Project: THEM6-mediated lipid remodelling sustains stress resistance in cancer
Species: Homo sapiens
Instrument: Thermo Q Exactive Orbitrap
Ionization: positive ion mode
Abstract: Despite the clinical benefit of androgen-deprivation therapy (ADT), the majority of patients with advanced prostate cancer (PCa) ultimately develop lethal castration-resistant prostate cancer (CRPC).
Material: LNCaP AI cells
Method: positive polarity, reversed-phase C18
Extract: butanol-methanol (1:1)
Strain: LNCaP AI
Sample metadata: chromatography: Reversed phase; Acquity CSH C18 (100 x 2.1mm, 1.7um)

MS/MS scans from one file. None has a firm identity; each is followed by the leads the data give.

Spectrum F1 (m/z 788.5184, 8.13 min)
81.0700 3
83.0859 3
95.0855 7 C7H11+
109.1008 3
120.9662 22
164.0084 53 C2H8NNaO4P+
184.0736 49
185.0775 15
186.0777 16
339.2894 10 C21H39O3+
341.3045 12 C21H41O3+
603.5347 100
604.5387 3
625.5174 11
647.5017 84
665.5107 3
745.4805 21 C41H71NaO8P+ loss of C2H5N
788.5173 17 C43H76NNaO8P+ (precursor)
Assignment: Best ion formula, uncertain: C43H76NNaO8P+. Class: Glycerophospholipids. (p = 0.84)

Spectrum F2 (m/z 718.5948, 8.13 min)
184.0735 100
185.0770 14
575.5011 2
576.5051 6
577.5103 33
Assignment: [M+H]+ of SM 35:1;O2, C40H81N2O6P. What was isolated is the M+1 isotope of that ion. (p = 0.93)

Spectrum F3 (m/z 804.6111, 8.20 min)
184.0733 100 C5H15NO4P+
804.6078 5 C44H87NO9P+ (precursor)
Assignment: Tentatively the lipid PC 36:1;O (C44H86NO9P, [M+H]+). (p = 0.58)

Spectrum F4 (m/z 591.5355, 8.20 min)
53.8987 5
57.0704 6 C4H9+
71.0858 11 C5H11+
81.0701 8 C6H9+
95.0854 9 C7H11+
95.1102 7
97.1009 8 C7H13+
109.1016 10 C8H13+
306.3216 8
341.3058 9 C21H41O3+
526.3795 6
550.8090 8
550.8958 8
591.5339 100 C38H71O4+ (precursor)
Assignment: Best ion formula, uncertain: C38H71O4+. (p = 0.87)

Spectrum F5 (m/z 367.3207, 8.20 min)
57.0700 7 C4H9+
69.0700 10 C5H9+
81.0700 6 C6H9+
83.0852 6 C6H11+
95.0860 6 C7H11+
97.1014 6 C7H13+
143.0439 7
352.8491 6
358.9394 8
367.3214 100 C23H43O3+ (precursor)
Assignment: Best ion formula, uncertain: C23H43O3+. (p = 0.70).
Candidates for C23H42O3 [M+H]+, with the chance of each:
  Elevafuranone, CCCCCCCCCCCCCCCCC1(C)OC(CCO)=CC1=O, p=0.10
  3-[(2R)-2-hydroxy-16-methyloctadecyl]-2H-furan-5-one, CCC(C)CCCCCCCCCCCCCC(O)CC1=CC(=O)OC1, p=0.03
  none of these, p=0.87

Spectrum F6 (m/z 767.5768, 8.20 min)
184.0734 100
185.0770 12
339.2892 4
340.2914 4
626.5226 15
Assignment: Best ion formula, uncertain: C44H81NO7P+. What was isolated is the M+1 isotope of that ion. (p = 0.83)

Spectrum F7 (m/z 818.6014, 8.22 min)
184.0735 100 C5H15NO4P+
Assignment: Tentatively SM(d18:1/PGF2alpha), CCCCCCCCCCCCCC=CC(O)C(COP(=O)([O-])OCC[N+](C)(C)C)NC(=O)CCCC=CCC1C(O)CC(O)C1C=CC(O)CCCCC or a related isomer (C43H81N2O9P, [M+NH4]+). (p = 0.51).
Candidates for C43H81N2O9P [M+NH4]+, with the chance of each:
  SM(d18:1/PGF2alpha), CCCCCCCCCCCCCC=CC(O)C(COP(=O)([O-])OCC[N+](C)(C)C)NC(=O)CCCC=CCC1C(O)CC(O)C1C=CC(O)CCCCC, p=0.11
  none of these, p=0.89

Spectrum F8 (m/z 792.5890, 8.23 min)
184.0735 100 C5H15NO4P+
651.5341 13
Assignment: Ion C46H83NO7P+, likely [M+H]+ of C46H82NO7P; structure open. Class: Glycerophospholipids. (p = 0.89)
